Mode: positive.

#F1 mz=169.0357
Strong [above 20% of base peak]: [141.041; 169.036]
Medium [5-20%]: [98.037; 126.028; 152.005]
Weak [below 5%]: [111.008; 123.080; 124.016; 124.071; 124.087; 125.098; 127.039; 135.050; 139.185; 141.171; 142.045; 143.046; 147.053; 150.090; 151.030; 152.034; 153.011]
[M+H]+ of C5H4N4O3; best candidate, uncertain: Uric acid, O=c1[nH]c(=O)c2[nH]c(O)nc2[nH]1. RT 22 s.

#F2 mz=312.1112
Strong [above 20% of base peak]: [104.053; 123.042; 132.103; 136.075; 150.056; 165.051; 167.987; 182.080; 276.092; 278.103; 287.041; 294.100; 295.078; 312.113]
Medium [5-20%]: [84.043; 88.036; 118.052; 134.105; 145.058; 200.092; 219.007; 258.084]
Mass differences fit H2O to 294.100. By mass alone: 136.075 C8H10NO+. Commonly read as 136.075 (tyrosine immonium), though other structures fit. RT 29 s.

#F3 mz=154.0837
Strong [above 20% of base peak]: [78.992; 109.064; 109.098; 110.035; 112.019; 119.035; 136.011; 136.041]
Best ion formula, uncertain: C6H13NNaO2+. A better scan would help confirm this. RT 33 s.

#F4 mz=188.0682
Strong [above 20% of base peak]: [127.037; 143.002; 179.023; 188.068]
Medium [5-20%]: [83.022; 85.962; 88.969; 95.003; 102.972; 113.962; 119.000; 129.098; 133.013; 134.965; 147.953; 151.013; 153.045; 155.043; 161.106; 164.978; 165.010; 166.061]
The ion is C9H11NNaO2+. Another ion of the same compound would help confirm this. Some main peaks are unassigned, so the spectrum may be mixed. RT 34 s.

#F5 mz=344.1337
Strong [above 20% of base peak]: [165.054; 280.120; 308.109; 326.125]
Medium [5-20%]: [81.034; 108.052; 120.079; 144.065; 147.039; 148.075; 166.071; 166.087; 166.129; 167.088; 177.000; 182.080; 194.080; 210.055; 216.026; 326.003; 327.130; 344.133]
The ion is C15H22NO8+. A better scan would help confirm this. RT 35 s.

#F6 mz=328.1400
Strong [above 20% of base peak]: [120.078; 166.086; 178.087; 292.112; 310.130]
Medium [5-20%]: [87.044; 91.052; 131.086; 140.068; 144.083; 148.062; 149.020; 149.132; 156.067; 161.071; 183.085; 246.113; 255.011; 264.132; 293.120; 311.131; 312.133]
The ion is C15H22NO7+. A better scan would help confirm this. RT 35 s.

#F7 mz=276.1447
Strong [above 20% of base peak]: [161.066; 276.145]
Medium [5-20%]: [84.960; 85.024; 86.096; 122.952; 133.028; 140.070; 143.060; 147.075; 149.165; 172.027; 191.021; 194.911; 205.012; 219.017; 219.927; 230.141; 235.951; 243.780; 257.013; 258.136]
The ion is C12H22NO6+. A better scan would help confirm this. RT 41 s.

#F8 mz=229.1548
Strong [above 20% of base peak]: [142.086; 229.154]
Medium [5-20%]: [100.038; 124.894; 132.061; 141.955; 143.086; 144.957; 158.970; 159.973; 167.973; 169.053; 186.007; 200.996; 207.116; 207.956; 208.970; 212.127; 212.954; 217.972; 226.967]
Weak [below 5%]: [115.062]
Best ion formula, uncertain: C11H21N2O3+. A better scan would help confirm this. RT 43 s.

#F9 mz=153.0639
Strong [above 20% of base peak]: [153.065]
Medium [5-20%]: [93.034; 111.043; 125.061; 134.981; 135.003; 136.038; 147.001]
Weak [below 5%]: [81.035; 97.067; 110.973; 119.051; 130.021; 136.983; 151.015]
Mass differences fit NH3 to 136.038. By mass alone: 111.043 C6H7O2+. RT 45 s.

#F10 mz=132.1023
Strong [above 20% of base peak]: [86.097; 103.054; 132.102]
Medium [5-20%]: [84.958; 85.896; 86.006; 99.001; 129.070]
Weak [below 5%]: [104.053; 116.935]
[M+H]+ of C6H13NO2; a weak lead is Leucine, CC(C)CC(N)C(=O)O or something close to it. Estimated probability 0.59. RT 51 s.
Peak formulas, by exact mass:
86.097 = C5H12N+ (loss of CH2O2)
132.102 = C6H14NO2+ precursor
Possible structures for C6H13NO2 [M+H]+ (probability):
0.59 Leucine, CC(C)CC(N)C(=O)O
0.05 Isoleucine, CCC(C)C(N)C(=O)O
0.36 none of these

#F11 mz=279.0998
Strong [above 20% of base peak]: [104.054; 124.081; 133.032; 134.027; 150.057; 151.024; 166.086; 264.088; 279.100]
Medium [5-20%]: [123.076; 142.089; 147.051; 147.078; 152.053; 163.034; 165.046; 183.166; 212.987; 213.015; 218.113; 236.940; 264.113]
Mass differences fit C5H7NO3 to 150.057. RT 54 s.

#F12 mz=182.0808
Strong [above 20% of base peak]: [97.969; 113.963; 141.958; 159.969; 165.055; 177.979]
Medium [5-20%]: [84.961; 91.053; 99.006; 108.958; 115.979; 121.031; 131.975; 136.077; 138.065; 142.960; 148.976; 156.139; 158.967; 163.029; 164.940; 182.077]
Mass differences fit NH3 to 165.055. RT 56 s.

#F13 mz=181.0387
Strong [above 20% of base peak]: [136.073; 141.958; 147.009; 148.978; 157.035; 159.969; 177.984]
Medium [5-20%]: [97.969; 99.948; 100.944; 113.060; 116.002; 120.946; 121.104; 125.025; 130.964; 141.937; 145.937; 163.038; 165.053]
Likely inorganic or metal-containing ion. Estimated probability 0.65. RT 63 s.

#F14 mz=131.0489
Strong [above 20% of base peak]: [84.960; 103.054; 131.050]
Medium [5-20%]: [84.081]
Likely formula C9H6O ([M+H]+, ion C9H7O+). A better scan would help confirm this. Estimated probability 0.84. RT 68 s.
Peak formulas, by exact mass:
103.054 = C8H7+ (loss of CO)
131.050 = C9H7O+ precursor
Possible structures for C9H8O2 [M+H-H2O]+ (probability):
0.10 Cinnamic acid, O=C(O)C=Cc1ccccc1
0.90 none of these

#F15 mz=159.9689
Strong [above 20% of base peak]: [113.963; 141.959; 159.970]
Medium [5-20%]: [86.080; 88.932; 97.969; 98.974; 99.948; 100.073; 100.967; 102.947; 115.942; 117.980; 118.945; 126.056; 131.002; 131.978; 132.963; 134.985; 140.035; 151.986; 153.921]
Likely inorganic or metal-containing ion. Estimated probability 0.65. RT 73 s.

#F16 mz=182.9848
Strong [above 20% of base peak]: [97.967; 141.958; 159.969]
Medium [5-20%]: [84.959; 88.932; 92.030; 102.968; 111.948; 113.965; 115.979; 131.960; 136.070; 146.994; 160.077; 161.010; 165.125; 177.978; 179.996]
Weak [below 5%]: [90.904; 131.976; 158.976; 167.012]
Likely inorganic or metal-containing ion. Estimated probability 0.80. RT 78 s.

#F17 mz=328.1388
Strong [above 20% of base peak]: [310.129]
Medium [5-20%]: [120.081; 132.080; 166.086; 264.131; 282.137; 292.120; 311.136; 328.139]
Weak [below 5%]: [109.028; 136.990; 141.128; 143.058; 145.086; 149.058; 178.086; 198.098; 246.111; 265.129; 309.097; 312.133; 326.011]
Likely formula C15H21NO7 ([M+H]+, ion C15H22NO7+). Estimated probability 0.80. RT 80 s.
Peak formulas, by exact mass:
120.081 = C8H10N+
132.080 = C9H10N+ (loss of C6H12O7)
166.086 = C9H12NO2+ (loss of C6H10O5)
178.086 = C10H12NO2+ (loss of C5H10O5)
310.129 = C15H20NO6+ (loss of H2O)
311.136 = C15H21NO6+•
328.139 = C15H22NO7+ precursor

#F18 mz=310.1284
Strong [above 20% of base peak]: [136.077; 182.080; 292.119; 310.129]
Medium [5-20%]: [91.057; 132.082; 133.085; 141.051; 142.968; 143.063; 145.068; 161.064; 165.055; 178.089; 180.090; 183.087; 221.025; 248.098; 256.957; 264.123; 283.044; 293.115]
Likely formula C15H19NO6 ([M+H]+, ion C15H20NO6+). RT 86 s.

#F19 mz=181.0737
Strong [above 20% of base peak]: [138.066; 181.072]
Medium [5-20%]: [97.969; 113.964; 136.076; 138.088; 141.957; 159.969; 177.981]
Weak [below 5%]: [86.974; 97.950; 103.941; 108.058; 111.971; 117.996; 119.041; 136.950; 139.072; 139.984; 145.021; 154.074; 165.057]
Likely inorganic or metal-containing ion. A better scan would help confirm this. Estimated probability 0.78. RT 86 s.

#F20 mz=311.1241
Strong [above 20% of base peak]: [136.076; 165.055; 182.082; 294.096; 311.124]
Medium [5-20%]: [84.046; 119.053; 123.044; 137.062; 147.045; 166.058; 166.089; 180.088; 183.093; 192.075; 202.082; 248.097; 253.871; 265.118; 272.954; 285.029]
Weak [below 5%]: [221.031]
The ion is C14H19N2O6+. A better scan would help confirm this. RT 89 s.

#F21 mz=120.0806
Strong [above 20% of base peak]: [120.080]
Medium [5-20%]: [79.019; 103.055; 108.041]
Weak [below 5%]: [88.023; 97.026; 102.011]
The ion is C8H10N+. A better scan would help confirm this. RT 90 s.

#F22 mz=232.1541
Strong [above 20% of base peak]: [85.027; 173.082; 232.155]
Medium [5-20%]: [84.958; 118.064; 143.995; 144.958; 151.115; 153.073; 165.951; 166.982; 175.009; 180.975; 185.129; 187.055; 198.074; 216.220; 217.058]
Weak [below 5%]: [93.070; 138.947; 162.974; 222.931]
The ion is C11H22NO4+. A better scan would help confirm this. RT 91 s.

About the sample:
Organism or sample type: Homo sapiens
Instrument: maXis 4G
Preparation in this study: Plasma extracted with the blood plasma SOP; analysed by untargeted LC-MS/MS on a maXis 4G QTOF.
Clinical group: liver cirrhosis
Material: blood plasma
Title: Nobel twin study blood plasma
MassIVE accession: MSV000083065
